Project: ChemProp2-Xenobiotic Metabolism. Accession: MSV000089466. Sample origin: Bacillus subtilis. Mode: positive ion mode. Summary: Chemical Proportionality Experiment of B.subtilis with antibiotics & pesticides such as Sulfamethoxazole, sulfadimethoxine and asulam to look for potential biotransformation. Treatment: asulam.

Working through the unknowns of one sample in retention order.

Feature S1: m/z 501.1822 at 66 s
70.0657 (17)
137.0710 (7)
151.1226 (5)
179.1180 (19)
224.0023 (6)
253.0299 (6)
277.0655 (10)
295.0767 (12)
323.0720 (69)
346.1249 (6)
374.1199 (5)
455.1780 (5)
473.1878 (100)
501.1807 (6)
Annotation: Precursor loses CO to 473.1878. Low-mass fragments fit 137.0710 C7H9N2O+, 70.0657 C4H8N+. Possible markers: 70.0657 (proline immonium). Ranked ion formulas (unconfirmed): C29H26FN2O5+ 0.45. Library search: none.

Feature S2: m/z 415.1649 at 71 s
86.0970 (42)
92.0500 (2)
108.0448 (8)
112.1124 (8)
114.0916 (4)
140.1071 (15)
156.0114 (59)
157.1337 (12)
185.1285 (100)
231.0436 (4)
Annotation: Likely formula C17H26N4O6S ([M+H]+, ion C17H27N4O6S+). Class: Carboxylic acids and derivatives.
Peak assignments: 86.0970 C5H12N+ | 108.0448 C6H6NO+ | 112.1124 C7H14N+ | 114.0916 C6H12NO+ | 140.1071 C8H14NO+ | 156.0114 C6H6NO2S+ | 157.1337 C8H17N2O+ | 185.1285 C9H17N2O2+ | 231.0436 C8H11N2O4S+

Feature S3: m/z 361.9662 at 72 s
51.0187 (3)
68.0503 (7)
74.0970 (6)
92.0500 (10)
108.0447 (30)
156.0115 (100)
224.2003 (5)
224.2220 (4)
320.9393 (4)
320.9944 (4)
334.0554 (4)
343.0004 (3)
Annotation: Low-mass fragments fit 108.0447 C6H6NO+, 92.0500 C6H6N+, 74.0970 C4H12N+. No formula scored well. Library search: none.

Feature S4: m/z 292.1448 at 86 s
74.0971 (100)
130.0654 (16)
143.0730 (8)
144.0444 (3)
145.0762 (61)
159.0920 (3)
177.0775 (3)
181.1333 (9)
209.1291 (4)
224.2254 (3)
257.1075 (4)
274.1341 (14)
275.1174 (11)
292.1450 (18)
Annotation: Ion formula C18H18N3O+; adduct and structure open.

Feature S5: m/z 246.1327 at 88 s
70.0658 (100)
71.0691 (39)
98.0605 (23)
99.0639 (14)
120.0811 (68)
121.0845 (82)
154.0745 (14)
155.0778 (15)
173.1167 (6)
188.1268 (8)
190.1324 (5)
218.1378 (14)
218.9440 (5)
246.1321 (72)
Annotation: Precursor loses CO to 218.1378. Low-mass fragments fit 120.0811 C8H10N+, 98.0605 C5H8NO+. Possible markers: 120.0811 (phenylalanine immonium). No formula scored well. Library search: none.

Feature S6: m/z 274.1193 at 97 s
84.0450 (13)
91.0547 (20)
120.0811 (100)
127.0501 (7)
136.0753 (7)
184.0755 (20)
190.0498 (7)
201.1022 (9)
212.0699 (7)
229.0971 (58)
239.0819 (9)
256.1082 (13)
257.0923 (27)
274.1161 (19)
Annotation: Precursor loses NH3 to 257.0923, H2O to 256.1082, CH3NO to 229.0971. Ranked ion formulas (unconfirmed): C14H16N3O3+ 0.87. The first would be C14H15N3O3 as [M+H]+. Under C14H16N3O3+: assigned ions: 257.0923 C14H13N2O3+, 256.1082 C14H14N3O2+, 239.0819 C14H11N2O2+, 229.0971 C13H13N2O2+, 201.1022 C12H13N2O+, 190.0498 C10H8NO3+, 184.0755 C12H10NO+, 136.0753 C8H10NO+, 127.0501 C5H7N2O2+, 120.0811 C8H10N+, 91.0547 C7H7+, 84.0450 C4H6NO+. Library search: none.

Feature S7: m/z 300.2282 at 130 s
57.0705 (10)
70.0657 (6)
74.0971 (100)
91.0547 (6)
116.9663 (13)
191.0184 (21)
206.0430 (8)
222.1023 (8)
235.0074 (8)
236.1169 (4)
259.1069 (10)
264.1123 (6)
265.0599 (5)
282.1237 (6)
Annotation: Low-mass fragments fit 91.0547 C7H7+, 74.0971 C4H12N+, 70.0657 C4H8N+, 57.0705 C4H9+. Ranked ion formulas (unconfirmed): C15H30N3O3+ 0.14. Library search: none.

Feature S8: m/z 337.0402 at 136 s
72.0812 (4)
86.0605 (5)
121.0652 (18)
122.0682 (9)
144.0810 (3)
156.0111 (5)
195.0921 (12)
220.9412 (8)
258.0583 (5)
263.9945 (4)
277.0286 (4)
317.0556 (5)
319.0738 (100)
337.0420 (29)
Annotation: Low-mass fragments fit 121.0652 C8H9O+, 86.0605 C4H8NO+. No formula scored well. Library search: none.

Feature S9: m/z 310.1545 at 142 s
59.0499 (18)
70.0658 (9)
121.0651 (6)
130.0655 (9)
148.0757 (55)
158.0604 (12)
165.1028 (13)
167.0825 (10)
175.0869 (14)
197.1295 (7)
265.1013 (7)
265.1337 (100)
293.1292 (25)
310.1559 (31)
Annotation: Precursor loses NH3 to 293.1292, CH3NO to 265.1337. Ranked ion formulas (unconfirmed): C18H20N3O2+ 0.68. The first would be C18H19N3O2 as [M+H]+. Under C18H20N3O2+: fragments: 293.1292 C18H17N2O2+, 265.1337 C17H17N2O+, 175.0869 C10H11N2O+, 167.0825 C8H11N2O2+, 165.1028 C9H13N2O+, 158.0604 C10H8NO+, 148.0757 C9H10NO+, 130.0655 C9H8N+, 121.0651 C8H9O+, 70.0658 C4H8N+, 59.0499 C3H7O+. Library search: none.

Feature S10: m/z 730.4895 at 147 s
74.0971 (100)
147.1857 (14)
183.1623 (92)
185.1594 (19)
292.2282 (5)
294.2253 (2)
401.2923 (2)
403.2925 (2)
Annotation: Ranked ion formulas (unconfirmed): C42H68NO9+ 0.63. The first would be C42H67NO9 as [M+H]+. Under C42H68NO9+: assigned ions: 292.2282 C18H30NO2+, 74.0971 C4H12N+. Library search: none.

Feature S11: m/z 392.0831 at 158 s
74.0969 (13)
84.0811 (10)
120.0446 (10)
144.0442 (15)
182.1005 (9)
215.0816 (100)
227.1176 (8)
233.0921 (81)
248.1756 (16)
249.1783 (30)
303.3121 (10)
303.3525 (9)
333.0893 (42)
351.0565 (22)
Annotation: Low-mass fragments fit 84.0811 C5H10N+, 74.0969 C4H12N+. No formula scored well. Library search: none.

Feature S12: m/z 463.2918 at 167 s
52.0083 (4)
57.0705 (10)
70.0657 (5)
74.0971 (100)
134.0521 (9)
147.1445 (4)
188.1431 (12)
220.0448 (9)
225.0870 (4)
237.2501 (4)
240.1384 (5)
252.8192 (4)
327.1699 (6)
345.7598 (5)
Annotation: Low-mass fragments fit 74.0971 C4H12N+, 70.0657 C4H8N+. No formula scored well. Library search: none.

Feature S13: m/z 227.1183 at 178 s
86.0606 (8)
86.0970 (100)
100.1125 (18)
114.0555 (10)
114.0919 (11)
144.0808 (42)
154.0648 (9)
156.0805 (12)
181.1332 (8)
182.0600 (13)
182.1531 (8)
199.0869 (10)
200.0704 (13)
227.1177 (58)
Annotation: Best ion formula, uncertain: C14H15N2O+.

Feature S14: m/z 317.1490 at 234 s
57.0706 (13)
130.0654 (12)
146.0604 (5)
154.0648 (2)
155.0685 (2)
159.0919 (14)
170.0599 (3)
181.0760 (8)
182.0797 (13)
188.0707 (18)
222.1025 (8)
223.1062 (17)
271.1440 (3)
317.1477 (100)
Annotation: Precursor loses CH2O2 to 271.1440. Low-mass fragments fit 159.0919 C10H11N2+, 130.0654 C9H8N+. Possible markers: 159.0919 (tryptophan immonium), 130.0654 (indole methylene). No formula scored well. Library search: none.

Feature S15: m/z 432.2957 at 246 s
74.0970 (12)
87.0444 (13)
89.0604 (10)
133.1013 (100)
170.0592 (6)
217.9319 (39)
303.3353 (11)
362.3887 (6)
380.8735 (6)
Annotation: Best ion formula, uncertain: C22H42NO7+.
Peak assignments: 87.0444 C4H7O2+ | 89.0604 C4H9O2+ | 133.1013 C10H13+

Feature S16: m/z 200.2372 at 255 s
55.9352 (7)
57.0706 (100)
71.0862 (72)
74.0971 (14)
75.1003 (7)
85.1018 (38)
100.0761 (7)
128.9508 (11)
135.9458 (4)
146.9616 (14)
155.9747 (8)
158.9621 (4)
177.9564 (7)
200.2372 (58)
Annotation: Low-mass fragments fit 85.1018 C6H13+. No formula scored well. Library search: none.

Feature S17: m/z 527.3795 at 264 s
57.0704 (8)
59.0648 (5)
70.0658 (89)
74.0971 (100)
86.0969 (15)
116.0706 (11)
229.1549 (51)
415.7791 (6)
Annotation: Low-mass fragments fit 116.0706 C5H10NO2+, 86.0969 C5H12N+, 57.0704 C4H9+. Possible markers: 86.0969 (leucine or isoleucine immonium). No formula scored well. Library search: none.

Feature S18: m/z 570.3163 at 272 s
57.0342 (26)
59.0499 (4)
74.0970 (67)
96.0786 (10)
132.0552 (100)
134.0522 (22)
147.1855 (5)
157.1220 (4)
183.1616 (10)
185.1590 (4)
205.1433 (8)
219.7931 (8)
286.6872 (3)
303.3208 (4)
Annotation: Low-mass fragments fit 74.0970 C4H12N+. Ranked ion formulas (unconfirmed): C27H50NNaO8P+ 0.15. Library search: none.

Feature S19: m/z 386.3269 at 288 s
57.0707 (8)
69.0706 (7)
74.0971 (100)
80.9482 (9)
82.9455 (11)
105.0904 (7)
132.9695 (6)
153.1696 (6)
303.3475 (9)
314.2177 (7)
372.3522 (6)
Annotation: Ion formula C22H44NO4+; adduct and structure open. A better scan would help confirm this.
Peak assignments: 57.0707 C4H9+ | 69.0706 C5H9+ | 74.0971 C4H12N+ | 105.0904 C5H13O2+

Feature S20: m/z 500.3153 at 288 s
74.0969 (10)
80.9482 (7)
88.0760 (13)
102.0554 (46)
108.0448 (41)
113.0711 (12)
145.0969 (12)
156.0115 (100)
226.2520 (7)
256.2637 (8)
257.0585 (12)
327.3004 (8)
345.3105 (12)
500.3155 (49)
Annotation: Low-mass fragments fit 113.0711 C5H9N2O+, 108.0448 C6H6NO+, 102.0554 C4H8NO2+, 88.0760 C4H10NO+, 74.0969 C4H12N+. Ranked ion formulas (unconfirmed): C25H46N3O5S+ 0.39. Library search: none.

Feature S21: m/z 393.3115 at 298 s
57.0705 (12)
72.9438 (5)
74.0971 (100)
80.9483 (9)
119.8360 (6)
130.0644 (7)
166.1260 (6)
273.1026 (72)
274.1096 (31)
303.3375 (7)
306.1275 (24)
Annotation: Best ion formula, uncertain: C23H41N2O3+. Much of the strong signal is not assigned to this ion.

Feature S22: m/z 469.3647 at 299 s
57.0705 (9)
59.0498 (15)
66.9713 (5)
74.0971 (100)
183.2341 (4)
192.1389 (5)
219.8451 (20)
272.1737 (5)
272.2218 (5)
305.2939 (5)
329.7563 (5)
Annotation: Low-mass fragments fit 74.0971 C4H12N+. Ranked ion formulas (unconfirmed): C26H49N2O5+ 0.12. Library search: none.

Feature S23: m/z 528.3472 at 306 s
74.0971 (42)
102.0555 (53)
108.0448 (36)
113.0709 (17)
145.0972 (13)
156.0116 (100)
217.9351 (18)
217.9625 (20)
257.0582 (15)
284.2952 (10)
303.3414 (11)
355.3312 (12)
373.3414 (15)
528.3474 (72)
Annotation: Low-mass fragments fit 145.0972 C6H13N2O2+, 113.0709 C5H9N2O+, 108.0448 C6H6NO+, 102.0555 C4H8NO2+. No formula scored well. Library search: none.

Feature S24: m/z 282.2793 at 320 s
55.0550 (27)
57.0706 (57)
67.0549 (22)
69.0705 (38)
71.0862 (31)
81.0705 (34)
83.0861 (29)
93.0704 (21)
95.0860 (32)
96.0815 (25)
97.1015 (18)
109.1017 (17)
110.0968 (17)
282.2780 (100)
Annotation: Low-mass fragments fit 110.0968 C7H12N+, 109.1017 C8H13+, 97.1015 C7H13+, 95.0860 C7H11+, 83.0861 C6H11+. No formula scored well. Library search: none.

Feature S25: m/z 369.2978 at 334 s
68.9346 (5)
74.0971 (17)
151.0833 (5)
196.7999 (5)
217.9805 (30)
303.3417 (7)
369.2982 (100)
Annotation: Ion formula C20H42NaO4+; adduct and structure open. Another ion of the same compound would help confirm this.

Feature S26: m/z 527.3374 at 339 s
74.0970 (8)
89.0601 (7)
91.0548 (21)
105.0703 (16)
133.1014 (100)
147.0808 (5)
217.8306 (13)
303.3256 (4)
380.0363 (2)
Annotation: Likely formula C32H46O6 ([M+H]+, ion C32H47O6+).
Peak assignments: 91.0548 C7H7+ | 105.0703 C8H9+ | 133.1014 C10H13+ | 147.0808 C10H11O+

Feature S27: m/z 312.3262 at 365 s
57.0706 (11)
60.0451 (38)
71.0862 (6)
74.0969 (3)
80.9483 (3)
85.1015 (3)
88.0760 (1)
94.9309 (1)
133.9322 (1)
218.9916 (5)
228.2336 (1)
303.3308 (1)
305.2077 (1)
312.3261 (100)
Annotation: [M+H]+ of C20H41NO; a weak lead is N-octadecylacetamide, CCCCCCCCCCCCCCCCCCNC(C)=O or something close to it.
Possible structures for C20H41NO [M+H]+ (probability): N-octadecylacetamide, CCCCCCCCCCCCCCCCCCNC(C)=O 67% | none of these 33%
Peak assignments: 57.0706 C4H9+ | 60.0451 C2H6NO+ | 71.0862 C5H11+ | 74.0969 C4H12N+ | 85.1015 C6H13+ | 312.3261 C20H42NO+ (precursor)

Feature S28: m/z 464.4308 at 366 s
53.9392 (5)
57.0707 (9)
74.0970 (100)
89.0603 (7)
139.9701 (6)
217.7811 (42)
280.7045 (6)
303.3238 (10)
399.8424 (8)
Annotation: Low-mass fragments fit 89.0603 C4H9O2+, 74.0970 C4H12N+. No formula scored well. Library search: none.

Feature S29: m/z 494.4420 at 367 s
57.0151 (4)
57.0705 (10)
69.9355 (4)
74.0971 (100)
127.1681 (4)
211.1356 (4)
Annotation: Low-mass fragments fit 74.0971 C4H12N+, 57.0705 C4H9+. No formula scored well. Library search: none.
